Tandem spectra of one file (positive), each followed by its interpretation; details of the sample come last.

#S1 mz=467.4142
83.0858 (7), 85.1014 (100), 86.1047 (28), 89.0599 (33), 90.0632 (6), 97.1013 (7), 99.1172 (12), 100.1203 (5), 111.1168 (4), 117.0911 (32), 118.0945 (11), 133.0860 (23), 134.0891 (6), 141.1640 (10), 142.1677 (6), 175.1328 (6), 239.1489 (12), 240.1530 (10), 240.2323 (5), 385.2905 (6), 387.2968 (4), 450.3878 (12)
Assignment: Precursor loses NH3 to 450.3878. By mass alone: 141.1640 C10H21+, 133.0860 C6H13O3+, 117.0911 C6H13O2+, 99.1172 C7H15+, 97.1013 C7H13+, 89.0599 C4H9O2+, 85.1014 C6H13+, 83.0858 C6H11+. Often a marker: 133.0860 (polyethylene glycol unit), 89.0599 (polyethylene glycol unit); isomers are possible. Eluted at 11.9 min.

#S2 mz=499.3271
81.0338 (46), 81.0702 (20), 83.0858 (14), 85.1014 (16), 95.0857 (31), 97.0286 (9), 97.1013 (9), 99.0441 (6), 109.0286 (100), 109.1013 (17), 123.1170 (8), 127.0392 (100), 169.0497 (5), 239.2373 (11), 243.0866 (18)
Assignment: C27H47O8+; most likely C27H46O8 as [M+H]+. No structure assigned. Eluted at 11.3 min.
Peak formulas, by exact mass: 243.0866: C11H15O6+ | 239.2373: C16H31O+ | 169.0497: C8H9O4+ | 127.0392: C6H7O3+ | 123.1170: C9H15+ | 109.1013: C8H13+ | 109.0286: C6H5O2+ | 99.0441: C5H7O2+ | 97.1013: C7H13+ | 97.0286: C5H5O2+ | 95.0857: C7H11+ | 85.1014: C6H13+ | 83.0858: C6H11+ | 81.0702: C6H9+ | 81.0338: C5H5O+

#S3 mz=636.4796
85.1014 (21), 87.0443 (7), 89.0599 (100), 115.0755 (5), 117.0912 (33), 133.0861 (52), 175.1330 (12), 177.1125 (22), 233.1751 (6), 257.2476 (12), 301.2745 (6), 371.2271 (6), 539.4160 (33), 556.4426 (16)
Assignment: By mass alone: 133.0861 C6H13O3+, 117.0912 C6H13O2+, 115.0755 C6H11O2+, 89.0599 C4H9O2+, 87.0443 C4H7O2+, 85.1014 C6H13+. Often a marker: 133.0861 (polyethylene glycol unit), 89.0599 (polyethylene glycol unit); isomers are possible. Candidate ion formulas, none certain: C32H66N3O9+, score 0.11. Eluted at 12.0 min.

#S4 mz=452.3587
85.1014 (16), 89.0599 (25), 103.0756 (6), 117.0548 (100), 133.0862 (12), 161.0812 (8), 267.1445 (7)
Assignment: Tentatively CCCCCCCCCCCCOCCOCCOCCOCCOCC(=O)OC or a related isomer (C23H46O7, [M+NH4]+). Likely class: Carboxylic acids and derivatives. Eluted at 11.4 min.
Peak formulas, by exact mass: 267.1445: C11H23O7+ | 161.0812: C7H13O4+ | 133.0862: C6H13O3+ | 117.0548: C5H9O3+ | 103.0756: C5H11O2+ | 89.0599: C4H9O2+ | 85.1014: C6H13+
Possible structures for C23H46O7 [M+NH4]+ (probability): CCCCCCCCCCCCOCCOCCOCCOCCOCC(=O)OC: 0.61 | not listed: 0.39

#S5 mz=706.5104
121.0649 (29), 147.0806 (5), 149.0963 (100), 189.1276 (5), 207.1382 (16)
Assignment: C37H72NO11+; most likely C37H68O11 as [M+NH4]+. No structure assigned. This scan alone may not settle the call. Eluted at 11.3 min.
Peak formulas, by exact mass: 207.1382: C13H19O2+ | 189.1276: C13H17O+ | 149.0963: C10H13O+ | 147.0806: C10H11O+ | 121.0649: C8H9O+

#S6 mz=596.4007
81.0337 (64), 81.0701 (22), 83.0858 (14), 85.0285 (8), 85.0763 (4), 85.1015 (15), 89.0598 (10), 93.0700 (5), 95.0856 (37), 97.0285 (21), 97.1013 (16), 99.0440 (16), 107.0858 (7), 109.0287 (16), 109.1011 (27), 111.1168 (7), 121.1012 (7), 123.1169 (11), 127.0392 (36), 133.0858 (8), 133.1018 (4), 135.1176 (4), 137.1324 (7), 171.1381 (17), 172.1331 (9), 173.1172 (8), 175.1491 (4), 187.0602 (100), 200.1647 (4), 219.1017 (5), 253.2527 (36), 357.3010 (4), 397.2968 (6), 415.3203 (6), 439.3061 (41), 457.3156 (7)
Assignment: C29H58NO11+; most likely C29H54O11 as [M+NH4]+. No structure assigned. This scan alone may not settle the call. Eluted at 11.3 min.
Peak formulas, by exact mass: 415.3203: C27H43O3+ | 357.3010: C21H41O4+ | 253.2527: C17H33O+ | 219.1017: C13H15O3+ | 200.1647: C11H22NO2+ | 187.0602: C8H11O5+ | 175.1491: C13H19+ | 173.1172: C9H17O3+ | 172.1331: C9H18NO2+ | 171.1381: C10H19O2+ | 137.1324: C10H17+ | 135.1176: C10H15+ | 133.1018: C10H13+ | 133.0858: C6H13O3+ | 127.0392: C6H7O3+ | 123.1169: C9H15+ | 121.1012: C9H13+ | 111.1168: C8H15+ | 109.1011: C8H13+ | 109.0287: C6H5O2+ | 107.0858: C8H11+ | 99.0440: C5H7O2+ | 97.1013: C7H13+ | 97.0285: C5H5O2+ | 95.0856: C7H11+ | 93.0700: C7H9+ | 89.0598: C4H9O2+ | 85.1015: C6H13+ | 85.0285: C4H5O2+ | 83.0858: C6H11+ | 81.0701: C6H9+ | 81.0337: C5H5O+

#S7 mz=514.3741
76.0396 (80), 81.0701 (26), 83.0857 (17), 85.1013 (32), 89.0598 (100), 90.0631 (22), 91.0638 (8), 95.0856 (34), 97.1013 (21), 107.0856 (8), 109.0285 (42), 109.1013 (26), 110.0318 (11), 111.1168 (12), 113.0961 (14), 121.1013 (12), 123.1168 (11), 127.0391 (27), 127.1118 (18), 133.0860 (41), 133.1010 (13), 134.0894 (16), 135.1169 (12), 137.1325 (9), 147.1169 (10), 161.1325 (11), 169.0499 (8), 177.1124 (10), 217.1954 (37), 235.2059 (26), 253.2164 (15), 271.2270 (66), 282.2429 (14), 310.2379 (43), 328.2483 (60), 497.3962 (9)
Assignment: C28H52NO7+; most likely C28H51NO7 as [M+H]+. No structure assigned. Eluted at 11.1 min.
Peak formulas, by exact mass: 328.2483: C18H34NO4+ | 310.2379: C18H32NO3+ | 282.2429: C17H32NO2+ | 271.2270: C16H31O3+ | 253.2164: C16H29O2+ | 235.2059: C16H27O+ | 217.1954: C16H25+ | 169.0499: C8H9O4+ | 161.1325: C12H17+ | 147.1169: C11H15+ | 137.1325: C10H17+ | 135.1169: C10H15+ | 133.1010: C10H13+ | 127.1118: C8H15O+ | 127.0391: C6H7O3+ | 123.1168: C9H15+ | 121.1013: C9H13+ | 113.0961: C7H13O+ | 111.1168: C8H15+ | 109.1013: C8H13+ | 109.0285: C6H5O2+ | 107.0856: C8H11+ | 97.1013: C7H13+ | 95.0856: C7H11+ | 85.1013: C6H13+ | 83.0857: C6H11+ | 81.0701: C6H9+ | 76.0396: C2H6NO2+

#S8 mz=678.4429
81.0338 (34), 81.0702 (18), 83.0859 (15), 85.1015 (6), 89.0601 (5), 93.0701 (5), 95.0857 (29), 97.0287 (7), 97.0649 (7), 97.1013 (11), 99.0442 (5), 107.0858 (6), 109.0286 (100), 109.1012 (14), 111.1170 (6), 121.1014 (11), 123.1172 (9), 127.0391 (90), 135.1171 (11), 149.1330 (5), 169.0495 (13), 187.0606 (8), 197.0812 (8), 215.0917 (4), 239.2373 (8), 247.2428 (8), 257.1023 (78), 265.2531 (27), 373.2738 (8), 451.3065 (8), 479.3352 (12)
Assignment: By mass alone: 169.0495 C8H9O4+, 149.1330 C11H17+, 135.1171 C10H15+, 127.0391 C6H7O3+, 123.1172 C9H15+, 121.1014 C9H13+, 111.1170 C8H15+, 109.1012 C8H13+, 109.0286 C6H5O2+, 107.0858 C8H11+, 97.1013 C7H13+, 97.0649 C6H9O+, 97.0287 C5H5O2+, 95.0857 C7H11+, 93.0701 C7H9+, 89.0601 C4H9O2+, 85.1015 C6H13+, 83.0859 C6H11+, 81.0702 C6H9+, 81.0338 C5H5O+. Eluted at 11.5 min.

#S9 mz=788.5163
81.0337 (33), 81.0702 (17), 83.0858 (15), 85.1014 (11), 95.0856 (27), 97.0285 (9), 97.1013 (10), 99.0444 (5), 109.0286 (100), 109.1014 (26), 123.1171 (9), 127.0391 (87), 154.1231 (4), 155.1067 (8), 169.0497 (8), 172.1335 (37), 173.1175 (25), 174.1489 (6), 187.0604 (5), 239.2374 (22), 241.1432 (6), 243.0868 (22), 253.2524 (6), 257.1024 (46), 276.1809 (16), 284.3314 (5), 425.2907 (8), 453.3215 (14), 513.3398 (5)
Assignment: Best ion formula, uncertain: C41H74NO13+. Eluted at 11.8 min.
Peak formulas, by exact mass: 453.3215: C26H45O6+ | 425.2907: C24H41O6+ | 284.3314: C19H42N+ | 276.1809: C13H26NO5+ | 257.1024: C12H17O6+ | 253.2524: C17H33O+ | 243.0868: C11H15O6+ | 241.1432: C13H21O4+ | 239.2374: C16H31O+ | 187.0604: C8H11O5+ | 174.1489: C9H20NO2+ | 173.1175: C9H17O3+ | 172.1335: C9H18NO2+ | 169.0497: C8H9O4+ | 155.1067: C9H15O2+ | 154.1231: C9H16NO+ | 127.0391: C6H7O3+ | 123.1171: C9H15+ | 109.1014: C8H13+ | 109.0286: C6H5O2+ | 99.0444: C5H7O2+ | 97.1013: C7H13+ | 97.0285: C5H5O2+ | 95.0856: C7H11+ | 85.1014: C6H13+ | 83.0858: C6H11+ | 81.0702: C6H9+ | 81.0337: C5H5O+

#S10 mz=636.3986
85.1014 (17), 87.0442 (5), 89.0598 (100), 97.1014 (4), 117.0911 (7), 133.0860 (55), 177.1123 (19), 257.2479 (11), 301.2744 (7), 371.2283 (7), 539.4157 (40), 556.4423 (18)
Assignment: [M+NH4]+ of C28H58O12S; probably CCCCCCCCCCCCOCCOCCOCCOCCOCCOCCOCCOCCOS(=O)(=O)O or a near isomer. Eluted at 12.4 min.
Peak formulas, by exact mass: 539.4157: C28H59O9+ loss of H3NO3S | 371.2283: C16H35O9+ | 301.2744: C18H37O3+ | 257.2479: C16H33O2+ | 177.1123: C8H17O4+ | 133.0860: C6H13O3+ | 117.0911: C6H13O2+ | 97.1014: C7H13+ | 89.0598: C4H9O2+ | 87.0442: C4H7O2+ | 85.1014: C6H13+
Possible structures for C28H58O12S [M+NH4]+ (probability): CCCCCCCCCCCCOCCOCCOCCOCCOCCOCCOCCOCCOS(=O)(=O)O: 0.72 | not listed: 0.28

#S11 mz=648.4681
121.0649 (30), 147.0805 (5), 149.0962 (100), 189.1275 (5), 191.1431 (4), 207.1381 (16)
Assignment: C34H66NO10+; most likely C34H62O10 as [M+NH4]+. No structure assigned. This scan alone may not settle the call. Eluted at 11.1 min.
Peak formulas, by exact mass: 207.1381: C13H19O2+ | 191.1431: C13H19O+ | 189.1275: C13H17O+ | 149.0962: C10H13O+ | 147.0805: C10H11O+ | 121.0649: C8H9O+

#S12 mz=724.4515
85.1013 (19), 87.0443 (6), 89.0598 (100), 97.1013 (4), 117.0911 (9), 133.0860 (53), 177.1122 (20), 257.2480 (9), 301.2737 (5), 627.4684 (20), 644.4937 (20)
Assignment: Tentatively CCCCCCCCCCCCOCCOCCOCCOCCOCCOCCOCCOCCOCCOCCOS(=O)(=O)O or a related isomer (C32H66O14S, [M+NH4]+). Eluted at 12.3 min.
Peak formulas, by exact mass: 627.4684: C32H67O11+ loss of H3NO3S | 301.2737: C18H37O3+ | 257.2480: C16H33O2+ | 177.1122: C8H17O4+ | 133.0860: C6H13O3+ | 117.0911: C6H13O2+ | 97.1013: C7H13+ | 89.0598: C4H9O2+ | 87.0443: C4H7O2+ | 85.1013: C6H13+
Possible structures for C32H66O14S [M+NH4]+ (probability): CCCCCCCCCCCCOCCOCCOCCOCCOCCOCCOCCOCCOCCOCCOS(=O)(=O)O: 0.39 | not listed: 0.61

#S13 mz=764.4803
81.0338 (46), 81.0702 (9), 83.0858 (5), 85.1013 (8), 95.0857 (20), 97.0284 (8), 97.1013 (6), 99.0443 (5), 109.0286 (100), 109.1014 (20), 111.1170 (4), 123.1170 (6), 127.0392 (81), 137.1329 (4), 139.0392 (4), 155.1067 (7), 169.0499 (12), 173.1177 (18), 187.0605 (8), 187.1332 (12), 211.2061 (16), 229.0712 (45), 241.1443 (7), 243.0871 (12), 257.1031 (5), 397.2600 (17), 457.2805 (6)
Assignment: Best ion formula, uncertain: C38H70NO14+. Eluted at 11.5 min.
Peak formulas, by exact mass: 457.2805: C24H41O8+ | 397.2600: C22H37O6+ | 257.1031: C12H17O6+ | 243.0871: C11H15O6+ | 241.1443: C13H21O4+ | 229.0712: C10H13O6+ | 211.2061: C14H27O+ | 187.1332: C10H19O3+ | 187.0605: C8H11O5+ | 173.1177: C9H17O3+ | 169.0499: C8H9O4+ | 155.1067: C9H15O2+ | 139.0392: C7H7O3+ | 137.1329: C10H17+ | 127.0392: C6H7O3+ | 123.1170: C9H15+ | 111.1170: C8H15+ | 109.1014: C8H13+ | 109.0286: C6H5O2+ | 99.0443: C5H7O2+ | 97.1013: C7H13+ | 97.0284: C5H5O2+ | 95.0857: C7H11+ | 85.1013: C6H13+ | 83.0858: C6H11+ | 81.0702: C6H9+ | 81.0338: C5H5O+

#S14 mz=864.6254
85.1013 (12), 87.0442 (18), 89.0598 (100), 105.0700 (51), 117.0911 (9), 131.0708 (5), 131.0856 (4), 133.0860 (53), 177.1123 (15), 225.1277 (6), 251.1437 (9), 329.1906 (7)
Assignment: C42H90NO16+; most likely C42H86O16 as [M+NH4]+. No structure assigned. Eluted at 11.0 min.
Peak formulas, by exact mass: 329.1906: C24H25O+ | 251.1437: C18H19O+ | 225.1277: C16H17O+ | 177.1123: C8H17O4+ | 133.0860: C6H13O3+ | 131.0856: C10H11+ | 131.0708: C6H11O3+ | 117.0911: C6H13O2+ | 105.0700: C8H9+ | 89.0598: C4H9O2+ | 87.0442: C4H7O2+ | 85.1013: C6H13+
Possible structures for C42H86O16 [M+NH4]+ (probability): CCCCCCCCCCCCOCCOCCOCCOCCOCCOCCOCCOCCOCCOCCOCCOCCOCCOCCOCCO: 0.30 | not listed: 0.70

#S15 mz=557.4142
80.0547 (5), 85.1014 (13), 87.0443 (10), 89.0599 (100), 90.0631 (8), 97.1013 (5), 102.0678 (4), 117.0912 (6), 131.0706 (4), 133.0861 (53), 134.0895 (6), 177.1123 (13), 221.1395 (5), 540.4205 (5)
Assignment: By mass alone: 133.0861 C6H13O3+, 117.0912 C6H13O2+, 97.1013 C7H13+, 89.0599 C4H9O2+, 87.0443 C4H7O2+, 85.1014 C6H13+. Often a marker: 133.0861 (polyethylene glycol unit), 89.0599 (polyethylene glycol unit); isomers are possible. Eluted at 12.1 min.

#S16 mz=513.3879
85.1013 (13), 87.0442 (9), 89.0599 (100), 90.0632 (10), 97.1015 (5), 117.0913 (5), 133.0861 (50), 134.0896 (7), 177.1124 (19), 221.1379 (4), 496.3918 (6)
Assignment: By mass alone: 133.0861 C6H13O3+, 97.1015 C7H13+, 89.0599 C4H9O2+, 87.0442 C4H7O2+, 85.1013 C6H13+. Often a marker: 133.0861 (polyethylene glycol unit), 89.0599 (polyethylene glycol unit); isomers are possible. Eluted at 12.1 min.

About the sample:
Source given for the study: environmental samples
Acquired on: Q Exactive
Study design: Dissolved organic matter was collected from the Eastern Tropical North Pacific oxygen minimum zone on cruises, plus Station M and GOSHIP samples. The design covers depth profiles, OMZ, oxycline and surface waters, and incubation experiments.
Extract: solid phase extraction (PPL), methanol
Material: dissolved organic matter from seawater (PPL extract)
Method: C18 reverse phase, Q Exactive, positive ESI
Study: Lab ETNP 2017 and 2018
Accession: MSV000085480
